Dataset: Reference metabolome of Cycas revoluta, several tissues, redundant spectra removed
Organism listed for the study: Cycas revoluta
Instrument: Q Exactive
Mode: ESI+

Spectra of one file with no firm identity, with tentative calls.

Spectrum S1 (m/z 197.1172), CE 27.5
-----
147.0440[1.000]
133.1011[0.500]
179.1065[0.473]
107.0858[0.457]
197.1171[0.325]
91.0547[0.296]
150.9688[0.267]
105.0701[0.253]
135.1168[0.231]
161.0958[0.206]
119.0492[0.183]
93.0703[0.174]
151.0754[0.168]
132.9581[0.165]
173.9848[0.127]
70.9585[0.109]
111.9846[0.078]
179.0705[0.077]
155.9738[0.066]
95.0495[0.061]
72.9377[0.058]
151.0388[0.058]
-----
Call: Tentatively Loliolide, CC1(C)CC(O)CC2(C)OC(=O)C=C12 (C11H16O3, [M+H]+).
Annotated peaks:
  91.0547 C7H7+
  93.0703 C7H9+
  95.0495 C6H7O+
  105.0701 C8H9+ (C3H8O3 lost)
  107.0858 C8H11+ (C3H6O3 lost)
  119.0492 C8H7O+ (C3H10O2 lost)
  133.1011 C10H13+ (CH2O2 + H2O lost)
  135.1168 C10H15+ (CH2O3 lost)
  151.0754 C9H11O2+ (C2H6O lost)
  161.0958 C11H13O+ (2 H2O lost)
  179.1065 C11H15O2+ (H2O lost)
  197.1171 C11H17O3+ (precursor)
Candidates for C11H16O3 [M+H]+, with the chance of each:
  Loliolide, CC1(C)CC(O)CC2(C)OC(=O)C=C12: 69%
  CC1C2CC(C1CO)C1C(=O)OCC21: 5%
  something else: 26%

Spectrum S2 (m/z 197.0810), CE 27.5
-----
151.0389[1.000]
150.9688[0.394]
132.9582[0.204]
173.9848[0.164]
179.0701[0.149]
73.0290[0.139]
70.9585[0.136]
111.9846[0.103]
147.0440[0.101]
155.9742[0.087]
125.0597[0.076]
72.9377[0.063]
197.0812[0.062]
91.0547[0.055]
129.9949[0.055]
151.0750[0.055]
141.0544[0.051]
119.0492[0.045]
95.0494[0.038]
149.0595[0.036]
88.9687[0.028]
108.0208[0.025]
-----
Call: Tentatively beta-Hydroxypropiovanillone, COc1cc(C(=O)CCO)ccc1O (C10H12O4, [M+H]+). Class: Organooxygen compounds.
Annotated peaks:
  73.0290 C3H5O2+
  91.0547 C7H7+
  119.0492 C8H7O+ (C2H6O3 lost)
  125.0597 C7H9O2+ (C3H4O2 lost)
  141.0544 C7H9O3+ (C3H4O lost)
  147.0440 C9H7O2+ (CH6O2 lost)
  151.0389 C8H7O3+ (C2H6O lost)
  151.0750 C9H11O2+ (CH2O2 lost)
  179.0701 C10H11O3+ (H2O lost)
  197.0812 C10H13O4+ (precursor)
Candidates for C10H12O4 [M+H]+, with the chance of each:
  beta-Hydroxypropiovanillone, COc1cc(C(=O)CCO)ccc1O: 61%
  something else: 39%

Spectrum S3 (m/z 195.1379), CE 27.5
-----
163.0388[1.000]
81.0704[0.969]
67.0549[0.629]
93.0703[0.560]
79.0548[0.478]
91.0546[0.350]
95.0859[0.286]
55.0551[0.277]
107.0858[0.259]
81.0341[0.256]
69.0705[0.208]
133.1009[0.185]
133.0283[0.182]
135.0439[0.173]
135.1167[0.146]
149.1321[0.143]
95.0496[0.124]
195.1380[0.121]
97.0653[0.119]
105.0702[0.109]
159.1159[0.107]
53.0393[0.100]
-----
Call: The ion is C12H19O2+.
Annotated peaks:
  53.0393 C4H5+
  55.0551 C4H7+
  67.0549 C5H7+
  69.0705 C5H9+
  79.0548 C6H7+
  81.0341 C5H5O+
  81.0704 C6H9+
  91.0546 C7H7+
  93.0703 C7H9+
  95.0496 C6H7O+
  95.0859 C7H11+
  97.0653 C6H9O+ (C6H10O lost)
  105.0702 C8H9+ (C4H10O2 lost)
  107.0858 C8H11+ (C4H8O2 lost)
  133.1009 C10H13+ (C2H6O2 lost)
  135.1167 C10H15+ (C2H4O2 lost)
  149.1321 C11H17+ (CH2O2 lost)
  195.1380 C12H19O2+ (precursor)

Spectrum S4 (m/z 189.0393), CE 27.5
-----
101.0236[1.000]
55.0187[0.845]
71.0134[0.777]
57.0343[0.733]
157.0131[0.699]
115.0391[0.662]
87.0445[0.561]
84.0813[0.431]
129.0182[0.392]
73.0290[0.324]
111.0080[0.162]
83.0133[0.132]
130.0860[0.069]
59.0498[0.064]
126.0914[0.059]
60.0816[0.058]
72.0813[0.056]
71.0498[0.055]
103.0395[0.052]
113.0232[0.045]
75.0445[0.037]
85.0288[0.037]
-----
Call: Neutral losses: CH4O to 157.0131, C2H4O2 to 129.0182, C2H2O3 to 115.0391. Small ions: 115.0391 C5H7O3+, 111.0080 C5H3O3+, 103.0395 C4H7O3+, 101.0236 C4H5O3+, 87.0445 C4H7O2+, 83.0133 C4H3O2+, 73.0290 C3H5O2+, 71.0498 C4H7O+, 71.0134 C3H3O2+, 59.0498 C3H7O+. Formula: undetermined. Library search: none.

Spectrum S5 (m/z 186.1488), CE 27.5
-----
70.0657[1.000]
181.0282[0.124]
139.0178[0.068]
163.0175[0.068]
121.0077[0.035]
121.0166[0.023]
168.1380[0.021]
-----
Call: Ion formula probably C10H20NO2+. This spectrum alone may not be enough to confirm it.
Annotated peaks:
  70.0657 C4H8N+

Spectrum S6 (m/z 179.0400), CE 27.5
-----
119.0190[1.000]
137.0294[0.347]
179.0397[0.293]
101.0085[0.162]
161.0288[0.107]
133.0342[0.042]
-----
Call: Neutral losses: H2O to 161.0288, C2H2O to 137.0294, C2H4O2 to 119.0190. Formula: undetermined. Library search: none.

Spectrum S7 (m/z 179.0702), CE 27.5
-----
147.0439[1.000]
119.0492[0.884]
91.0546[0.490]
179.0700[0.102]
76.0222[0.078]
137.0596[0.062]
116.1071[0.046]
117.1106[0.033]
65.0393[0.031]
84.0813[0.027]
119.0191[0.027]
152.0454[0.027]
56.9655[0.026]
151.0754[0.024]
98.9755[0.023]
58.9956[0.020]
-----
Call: Tentatively Methyl 4-hydroxycinnamate, COC(=O)C=Cc1ccc(O)cc1 (C10H10O3, [M+H]+).
Annotated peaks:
  91.0546 C7H7+ (C3H4O3 lost)
  119.0492 C8H7O+ (C2H4O2 lost)
  137.0596 C8H9O2+ (C2H2O lost)
  147.0439 C9H7O2+ (CH4O lost)
  179.0700 C10H11O3+ (precursor)
Candidates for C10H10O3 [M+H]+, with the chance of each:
  Methyl 4-hydroxycinnamate, COC(=O)C=Cc1ccc(O)cc1: 67%
  something else: 33%

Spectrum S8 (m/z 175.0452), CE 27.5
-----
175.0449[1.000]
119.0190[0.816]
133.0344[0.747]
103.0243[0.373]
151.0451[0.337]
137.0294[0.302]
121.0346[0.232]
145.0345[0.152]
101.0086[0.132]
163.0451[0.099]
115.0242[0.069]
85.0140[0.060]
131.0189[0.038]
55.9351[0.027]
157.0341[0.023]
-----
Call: Neutral losses: CH2O to 145.0345, C2H2O to 133.0344. Formula: undetermined. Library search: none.

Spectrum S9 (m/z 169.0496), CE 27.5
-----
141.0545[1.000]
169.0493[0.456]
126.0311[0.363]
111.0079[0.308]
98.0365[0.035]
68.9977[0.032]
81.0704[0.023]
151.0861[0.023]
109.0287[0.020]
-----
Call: Tentatively 2,6-Dimethoxyquinone, COC1=CC(=O)C=C(OC)C1=O (C8H8O4, [M+H]+).
Annotated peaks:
  111.0079 C5H3O3+ (C3H6O lost)
  126.0311 C6H6O3+•
  141.0545 C7H9O3+ (CO lost)
  169.0493 C8H9O4+ (precursor)
Candidates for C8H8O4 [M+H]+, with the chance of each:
  2,6-Dimethoxyquinone, COC1=CC(=O)C=C(OC)C1=O: 66%
  2,5-Dimethoxy-1,4-benzoquinone, COC1=CC(=O)C(OC)=CC1=O: 8%
  4,5-dimethoxycyclohexa-3,5-diene-1,2-dione, COC1=CC(=O)C(=O)C=C1OC: 7%
  3,5-dimethoxycyclohexa-3,5-diene-1,2-dione, COC1=CC(=O)C(=O)C(OC)=C1: 3%
  something else: 16%

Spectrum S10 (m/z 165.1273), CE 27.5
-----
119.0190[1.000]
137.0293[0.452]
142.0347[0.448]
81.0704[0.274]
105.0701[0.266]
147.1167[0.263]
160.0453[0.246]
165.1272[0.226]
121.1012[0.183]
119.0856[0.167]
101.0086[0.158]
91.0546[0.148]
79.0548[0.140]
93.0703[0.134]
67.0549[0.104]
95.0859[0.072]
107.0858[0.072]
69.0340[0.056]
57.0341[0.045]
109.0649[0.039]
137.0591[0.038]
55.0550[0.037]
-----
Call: The ion is C11H17O+. Some main peaks are unassigned, so the spectrum may be mixed.

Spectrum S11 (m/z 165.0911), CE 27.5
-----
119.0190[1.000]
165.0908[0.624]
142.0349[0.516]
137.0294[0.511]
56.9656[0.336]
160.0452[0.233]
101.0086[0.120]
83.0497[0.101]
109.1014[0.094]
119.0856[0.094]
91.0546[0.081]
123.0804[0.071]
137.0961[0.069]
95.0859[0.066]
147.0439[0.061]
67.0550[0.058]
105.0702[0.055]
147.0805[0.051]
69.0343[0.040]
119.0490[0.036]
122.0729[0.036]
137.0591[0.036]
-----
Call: The ion is C10H13O2+. Some main peaks are unassigned, so the spectrum may be mixed.

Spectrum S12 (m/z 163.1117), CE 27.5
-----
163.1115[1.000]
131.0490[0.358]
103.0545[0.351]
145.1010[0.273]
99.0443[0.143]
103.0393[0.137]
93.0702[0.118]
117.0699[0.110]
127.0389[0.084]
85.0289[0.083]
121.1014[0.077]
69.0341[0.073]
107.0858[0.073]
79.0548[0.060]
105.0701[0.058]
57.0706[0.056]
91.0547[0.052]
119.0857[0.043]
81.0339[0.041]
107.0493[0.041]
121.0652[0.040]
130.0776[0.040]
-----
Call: The ion is C11H15O+.
Annotated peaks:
  57.0706 C4H9+
  69.0341 C4H5O+ (C7H10 lost)
  79.0548 C6H7+ (C5H8O lost)
  81.0339 C5H5O+ (C6H10 lost)
  91.0547 C7H7+ (C4H8O lost)
  93.0702 C7H9+ (C4H6O lost)
  103.0545 C8H7+ (C3H8O lost)
  105.0701 C8H9+ (C3H6O lost)
  107.0493 C7H7O+ (C4H8 lost)
  107.0858 C8H11+ (C3H4O lost)
  117.0699 C9H9+ (C2H6O lost)
  119.0857 C9H11+ (C2H4O lost)
  121.0652 C8H9O+ (C3H6 lost)
  121.1014 C9H13+ (C2H2O lost)
  130.0776 C10H10+•
  145.1010 C11H13+ (H2O lost)
  163.1115 C11H15O+ (precursor)
Candidates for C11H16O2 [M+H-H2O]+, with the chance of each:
  Dihydroactinidiolide, CC1(C)CCCC2(C)OC(=O)C=C12: 4%
  3-hydroxy-3,7-dimethyl-2,3a,4,7a-tetrahydro-1H-inden-5-one, CC1=CC(=O)CC2C1CCC2(C)O: 4%
  CCC(O)C=CC=CC=CC(C)=O (in silico): 3%
  something else: 89%

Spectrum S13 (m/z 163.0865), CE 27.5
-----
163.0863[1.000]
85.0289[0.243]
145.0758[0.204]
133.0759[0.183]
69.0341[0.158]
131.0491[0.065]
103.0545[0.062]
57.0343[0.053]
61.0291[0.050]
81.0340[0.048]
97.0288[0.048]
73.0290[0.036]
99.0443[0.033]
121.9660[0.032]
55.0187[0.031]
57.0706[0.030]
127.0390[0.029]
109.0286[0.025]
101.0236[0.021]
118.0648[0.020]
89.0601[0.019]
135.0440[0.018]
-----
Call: Likely formula C9H10N2O ([M+H]+, ion C9H11N2O+).
Annotated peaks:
  55.0187 C3H3O+
  57.0343 C3H5O+
  69.0341 C4H5O+ (C5H6N2 lost)
  81.0340 C5H5O+ (C4H6N2 lost)
  103.0545 C8H7+ (CH4N2O lost)
  118.0648 C8H8N+ (CH3NO lost)
  133.0759 C8H9N2+ (CH2O lost)
  145.0758 C9H9N2+ (H2O lost)
  163.0863 C9H11N2O+ (precursor)

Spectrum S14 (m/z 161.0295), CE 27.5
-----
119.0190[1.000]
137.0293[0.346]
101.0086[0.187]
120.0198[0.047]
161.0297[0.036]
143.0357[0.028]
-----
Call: Reads as magnesium adduct ion (MgC4H9O5+).

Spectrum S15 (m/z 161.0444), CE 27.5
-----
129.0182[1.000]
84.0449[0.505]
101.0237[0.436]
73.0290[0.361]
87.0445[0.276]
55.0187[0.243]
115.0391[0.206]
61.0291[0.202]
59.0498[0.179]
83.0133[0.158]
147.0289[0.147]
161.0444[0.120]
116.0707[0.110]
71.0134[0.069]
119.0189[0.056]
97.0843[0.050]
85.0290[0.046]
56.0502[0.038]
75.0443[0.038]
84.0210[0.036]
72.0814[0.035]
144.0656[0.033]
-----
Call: Likely formula C6H8O5 ([M+H]+, ion C6H9O5+).
Annotated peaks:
  55.0187 C3H3O+
  59.0498 C3H7O+
  61.0291 C2H5O2+
  71.0134 C3H3O2+ (C3H6O3 lost)
  73.0290 C3H5O2+ (C3H4O3 lost)
  83.0133 C4H3O2+ (C2H6O3 lost)
  85.0290 C4H5O2+ (C2H4O3 lost)
  87.0445 C4H7O2+ (C2H2O3 lost)
  101.0237 C4H5O3+ (C2H4O2 lost)
  115.0391 C5H7O3+ (CH2O2 lost)
  129.0182 C5H5O4+ (CH4O lost)
  147.0289 C5H7O5+ (CH2 lost)
  161.0444 C6H9O5+ (precursor)
Candidates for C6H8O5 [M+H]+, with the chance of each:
  2-hydroxy-3,4-dimethoxy-2H-furan-5-one, COC1=C(OC)C(O)OC1=O: 8%
  COC1=C(O)C(=O)OC1OC (in silico): 5%
  something else: 87%

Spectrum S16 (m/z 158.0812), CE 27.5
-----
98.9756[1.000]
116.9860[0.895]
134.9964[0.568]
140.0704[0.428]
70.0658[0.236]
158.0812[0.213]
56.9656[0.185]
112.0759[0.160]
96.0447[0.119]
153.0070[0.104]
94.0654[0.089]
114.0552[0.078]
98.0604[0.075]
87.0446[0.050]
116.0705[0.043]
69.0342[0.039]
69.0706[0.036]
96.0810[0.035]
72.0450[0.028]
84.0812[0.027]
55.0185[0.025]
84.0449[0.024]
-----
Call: Likely formula C7H11NO3 ([M+H]+, ion C7H12NO3+). Some main peaks are unassigned, so the spectrum may be mixed.

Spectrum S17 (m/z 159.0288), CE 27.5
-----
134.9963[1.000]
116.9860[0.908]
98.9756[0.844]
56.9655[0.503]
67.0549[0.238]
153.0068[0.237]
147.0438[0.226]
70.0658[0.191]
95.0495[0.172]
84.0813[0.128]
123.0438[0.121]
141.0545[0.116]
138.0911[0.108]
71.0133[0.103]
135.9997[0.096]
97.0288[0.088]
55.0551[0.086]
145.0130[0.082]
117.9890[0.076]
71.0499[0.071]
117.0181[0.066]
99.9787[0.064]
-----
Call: Small ions: 97.0288 C5H5O2+, 71.0499 C4H7O+, 71.0133 C3H3O2+. Formula: undetermined. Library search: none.

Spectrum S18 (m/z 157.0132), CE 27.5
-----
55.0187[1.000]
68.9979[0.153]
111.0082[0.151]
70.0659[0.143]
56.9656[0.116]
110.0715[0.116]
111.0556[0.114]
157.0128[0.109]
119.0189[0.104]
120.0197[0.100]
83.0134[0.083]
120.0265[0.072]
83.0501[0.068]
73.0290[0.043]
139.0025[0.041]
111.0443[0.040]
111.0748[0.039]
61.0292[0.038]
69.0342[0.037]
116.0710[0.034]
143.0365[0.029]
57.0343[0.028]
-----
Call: Neutral losses: CH2O2 to 111.0082. Small ions: 111.0082 C5H3O3+, 83.0134 C4H3O2+. Formula: undetermined. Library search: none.

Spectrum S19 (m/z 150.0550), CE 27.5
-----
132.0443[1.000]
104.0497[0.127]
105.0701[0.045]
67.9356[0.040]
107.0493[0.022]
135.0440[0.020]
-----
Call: Tentatively 3H-indole-2,3-diol, OC1=Nc2ccccc2C1O (C8H7NO2, [M+H]+).
Annotated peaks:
  104.0497 C7H6N+ (CH2O2 lost)
  132.0443 C8H6NO+ (H2O lost)
Candidates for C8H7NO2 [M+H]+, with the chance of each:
  3H-indole-2,3-diol, OC1=Nc2ccccc2C1O: 56%
  2-formylphenylformamide, O=CNc1ccccc1C=O: 5%
  something else: 39%

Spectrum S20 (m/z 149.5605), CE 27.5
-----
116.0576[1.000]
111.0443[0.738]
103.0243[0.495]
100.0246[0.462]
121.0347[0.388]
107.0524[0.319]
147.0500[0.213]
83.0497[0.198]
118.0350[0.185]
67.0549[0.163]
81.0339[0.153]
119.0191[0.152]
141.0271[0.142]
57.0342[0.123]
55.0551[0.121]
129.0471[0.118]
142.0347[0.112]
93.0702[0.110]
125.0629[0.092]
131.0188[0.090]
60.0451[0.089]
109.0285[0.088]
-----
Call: Formula: undetermined. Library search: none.

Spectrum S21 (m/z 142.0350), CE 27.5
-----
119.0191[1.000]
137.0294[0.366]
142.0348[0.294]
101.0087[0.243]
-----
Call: Reads as magnesium adduct ion (MgC4H8NO3+).

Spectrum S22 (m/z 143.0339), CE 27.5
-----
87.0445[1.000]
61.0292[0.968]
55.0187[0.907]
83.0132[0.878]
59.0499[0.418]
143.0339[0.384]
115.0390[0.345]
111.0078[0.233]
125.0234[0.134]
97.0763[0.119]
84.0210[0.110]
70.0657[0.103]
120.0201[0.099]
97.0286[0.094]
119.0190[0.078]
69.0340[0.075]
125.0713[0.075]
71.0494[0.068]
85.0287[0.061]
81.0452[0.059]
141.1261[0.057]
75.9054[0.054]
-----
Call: Neutral losses: H2O to 125.0234, CO to 115.0390, CH4O to 111.0078, C2H4O2 to 83.0132. Small ions: 125.0234 C6H5O3+, 115.0390 C5H7O3+, 111.0078 C5H3O3+, 97.0286 C5H5O2+, 87.0445 C4H7O2+, 85.0287 C4H5O2+, 83.0132 C4H3O2+, 71.0494 C4H7O+, 69.0340 C4H5O+. Formula: undetermined. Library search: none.
